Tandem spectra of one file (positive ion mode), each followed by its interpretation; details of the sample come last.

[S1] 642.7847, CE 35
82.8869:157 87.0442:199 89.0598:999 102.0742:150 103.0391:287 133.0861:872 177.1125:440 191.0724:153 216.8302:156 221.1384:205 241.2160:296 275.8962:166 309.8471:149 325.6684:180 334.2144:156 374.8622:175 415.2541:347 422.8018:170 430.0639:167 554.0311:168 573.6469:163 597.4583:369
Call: Low-mass fragments fit 103.0391 C4H7O3+, 89.0598 C4H9O2+, 87.0442 C4H7O2+. Possible markers: 89.0598 (polyethylene glycol unit). Formula: undetermined. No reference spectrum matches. Retention 53 s.

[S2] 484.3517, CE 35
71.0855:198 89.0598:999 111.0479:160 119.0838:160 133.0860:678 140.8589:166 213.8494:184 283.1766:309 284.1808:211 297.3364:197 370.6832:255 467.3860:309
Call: Low-mass fragments fit 89.0598 C4H9O2+, 71.0855 C5H11+. Possible markers: 89.0598 (polyethylene glycol unit). Formula: undetermined. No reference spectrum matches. Retention 53 s.

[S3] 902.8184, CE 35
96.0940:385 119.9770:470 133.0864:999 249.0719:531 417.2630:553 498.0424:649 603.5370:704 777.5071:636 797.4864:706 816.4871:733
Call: Ion formula probably C57H108NO6+. The spectrum may be mixed. Retention 53 s.

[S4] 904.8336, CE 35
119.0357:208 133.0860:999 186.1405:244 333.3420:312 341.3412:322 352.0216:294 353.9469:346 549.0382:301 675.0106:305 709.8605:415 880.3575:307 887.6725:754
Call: Low-mass fragments fit 119.0357 C5H3N4+. Formula: undetermined. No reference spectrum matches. The spectrum may be mixed. Retention 60 s.

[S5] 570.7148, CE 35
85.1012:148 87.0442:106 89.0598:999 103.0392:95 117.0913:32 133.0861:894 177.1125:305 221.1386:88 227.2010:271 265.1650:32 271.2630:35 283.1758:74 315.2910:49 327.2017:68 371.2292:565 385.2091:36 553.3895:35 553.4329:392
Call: Low-mass fragments fit 103.0392 C4H7O3+, 89.0598 C4H9O2+, 87.0442 C4H7O2+, 85.1012 C6H13+. Possible markers: 89.0598 (polyethylene glycol unit). Formula: undetermined. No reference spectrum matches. The spectrum may be mixed. Retention 60 s.

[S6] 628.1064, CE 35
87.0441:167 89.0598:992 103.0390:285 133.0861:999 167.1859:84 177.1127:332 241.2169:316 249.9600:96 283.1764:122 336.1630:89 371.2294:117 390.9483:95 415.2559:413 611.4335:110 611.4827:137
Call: Low-mass fragments fit 103.0390 C4H7O3+, 89.0598 C4H9O2+, 87.0441 C4H7O2+. Possible markers: 89.0598 (polyethylene glycol unit). Formula: undetermined. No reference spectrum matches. Retention 61 s.

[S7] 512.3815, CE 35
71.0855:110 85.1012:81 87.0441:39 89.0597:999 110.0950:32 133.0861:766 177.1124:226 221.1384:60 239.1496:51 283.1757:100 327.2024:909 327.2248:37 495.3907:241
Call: Low-mass fragments fit 89.0597 C4H9O2+, 85.1012 C6H13+, 71.0855 C5H11+. Possible markers: 89.0597 (polyethylene glycol unit). Formula: undetermined. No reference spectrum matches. The spectrum may be mixed. Retention 62 s.

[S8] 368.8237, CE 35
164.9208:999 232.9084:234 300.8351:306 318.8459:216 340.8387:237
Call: Likely inorganic or metal-containing ion. (p = 0.80). Retention 62 s.

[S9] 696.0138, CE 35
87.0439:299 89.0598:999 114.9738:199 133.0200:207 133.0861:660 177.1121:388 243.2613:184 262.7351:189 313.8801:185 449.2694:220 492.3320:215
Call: Low-mass fragments fit 89.0598 C4H9O2+, 87.0439 C4H7O2+. Possible markers: 89.0598 (polyethylene glycol unit). Formula: undetermined. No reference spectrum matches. The spectrum may be mixed. Retention 63 s.

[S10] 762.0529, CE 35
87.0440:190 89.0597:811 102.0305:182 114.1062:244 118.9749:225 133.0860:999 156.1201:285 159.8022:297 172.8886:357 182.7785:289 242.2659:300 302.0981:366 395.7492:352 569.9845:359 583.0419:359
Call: Low-mass fragments fit 89.0597 C4H9O2+, 87.0440 C4H7O2+. Possible markers: 89.0597 (polyethylene glycol unit). Formula: undetermined. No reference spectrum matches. The spectrum may be mixed. Retention 66 s.

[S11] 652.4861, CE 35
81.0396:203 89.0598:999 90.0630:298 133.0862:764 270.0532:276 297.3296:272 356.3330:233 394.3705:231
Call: Low-mass fragments fit 89.0598 C4H9O2+. Possible markers: 89.0598 (polyethylene glycol unit). Formula: undetermined. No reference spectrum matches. The spectrum may be mixed. Retention 66 s.

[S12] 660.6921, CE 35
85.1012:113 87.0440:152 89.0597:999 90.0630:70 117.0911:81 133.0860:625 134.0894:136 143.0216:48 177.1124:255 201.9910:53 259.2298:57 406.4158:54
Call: Low-mass fragments fit 117.0911 C6H13O2+, 89.0597 C4H9O2+, 87.0440 C4H7O2+, 85.1012 C6H13+. Possible markers: 89.0597 (polyethylene glycol unit). Formula: undetermined. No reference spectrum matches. Retention 69 s.

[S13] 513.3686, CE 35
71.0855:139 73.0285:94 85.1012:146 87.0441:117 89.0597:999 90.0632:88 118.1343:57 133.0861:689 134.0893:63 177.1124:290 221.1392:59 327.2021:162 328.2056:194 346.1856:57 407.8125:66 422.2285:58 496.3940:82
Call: Low-mass fragments fit 118.1343 C5H16N3+, 89.0597 C4H9O2+, 87.0441 C4H7O2+, 85.1012 C6H13+, 73.0285 C3H5O2+, 71.0855 C5H11+. Possible markers: 89.0597 (polyethylene glycol unit). Formula: undetermined. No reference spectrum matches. The spectrum may be mixed. Retention 69 s.

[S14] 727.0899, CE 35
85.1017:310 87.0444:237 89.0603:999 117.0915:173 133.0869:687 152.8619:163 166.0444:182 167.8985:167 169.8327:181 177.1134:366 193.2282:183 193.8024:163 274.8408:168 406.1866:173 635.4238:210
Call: Low-mass fragments fit 117.0915 C6H13O2+, 89.0603 C4H9O2+, 87.0444 C4H7O2+, 85.1017 C6H13+. Possible markers: 89.0603 (polyethylene glycol unit). Formula: undetermined. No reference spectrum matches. Retention 69 s.

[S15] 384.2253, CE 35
103.0391:273[C4H7O3+] 117.0911:999[C6H13O2+] 137.8411:186 164.9191:182 175.1335:255[C9H19O3+] 202.1145:185 233.1757:221[C12H25O4+] 311.3297:232 367.2702:231
Call: Ion formula probably C16H34NO9+. (p = 0.60). Retention 72 s.

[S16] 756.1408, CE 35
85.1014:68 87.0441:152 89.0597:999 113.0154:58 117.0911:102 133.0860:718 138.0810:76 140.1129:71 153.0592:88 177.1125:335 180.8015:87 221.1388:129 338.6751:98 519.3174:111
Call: Low-mass fragments fit 117.0911 C6H13O2+, 89.0597 C4H9O2+, 87.0441 C4H7O2+, 85.1014 C6H13+. Possible markers: 89.0597 (polyethylene glycol unit). Tentative formulas, best first: C27H35NO22P+ 0.16. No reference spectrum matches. Retention 72 s.

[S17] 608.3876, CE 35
89.0598:999[C4H9O2+] 112.0910:237 133.0867:472 237.9412:249 405.7504:260 419.3374:256[C23H47O6+] 438.9971:247
Call: Likely HO-PEG13-OH, OCCOCCOCCOCCOCCOCCOCCOCCOCCOCCOCCOCCOCCO (C26H54O14, [M+NH4]+). (p = 0.80). Retention 75 s.
Possible structures for C26H54O14 [M+NH4]+ (probability): HO-PEG13-OH, OCCOCCOCCOCCOCCOCCOCCOCCOCCOCCOCCOCCOCCO (0.80) | something else (0.20)

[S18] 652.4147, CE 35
80.0548:240 87.0442:312[C4H7O2+] 89.0599:999[C4H9O2+] 133.0865:561 284.8955:201 334.4098:231 430.3884:234[C25H52NO4+] 458.2353:258
Call: Ion formula probably C28H62NO15+. Class: Organooxygen compounds. (p = 0.90) The spectrum may be mixed. Retention 77 s.

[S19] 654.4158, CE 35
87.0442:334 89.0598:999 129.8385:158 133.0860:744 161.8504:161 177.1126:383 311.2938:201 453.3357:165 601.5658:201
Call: Low-mass fragments fit 89.0598 C4H9O2+, 87.0442 C4H7O2+. Possible markers: 89.0598 (polyethylene glycol unit). Tentative formulas, best first: C35H61NO8P+ 0.19. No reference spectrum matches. Retention 77 s.

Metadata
Organism or sample type: Homo sapiens
Acquired on: Obitrap ID-X Tribrid
Run details: decomposition stage: Skeletonised; clinical group: deceased body donor; method: reversed-phase C18, positive ESI, lipidomics; time: 219 days post-mortem; material: tibial bone
Project: The “ForensOMICS” approach to forensic post-mortem interval estimation: combining metabolomics, lipidomics and proteomics for the analysis human skeletal remains
